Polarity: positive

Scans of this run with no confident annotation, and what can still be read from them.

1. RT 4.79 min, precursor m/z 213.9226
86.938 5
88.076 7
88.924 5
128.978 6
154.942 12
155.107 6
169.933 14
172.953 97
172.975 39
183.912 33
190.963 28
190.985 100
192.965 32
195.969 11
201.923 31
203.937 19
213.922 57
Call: Likely inorganic or metal-containing ion. (p = 0.80)

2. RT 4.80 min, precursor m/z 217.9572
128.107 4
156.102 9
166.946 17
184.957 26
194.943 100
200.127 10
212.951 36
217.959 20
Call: Likely inorganic or metal-containing ion. (p = 0.80)

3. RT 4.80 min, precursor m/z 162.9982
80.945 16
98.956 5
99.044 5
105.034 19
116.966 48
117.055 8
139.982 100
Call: Likely inorganic or metal-containing ion. (p = 0.80)
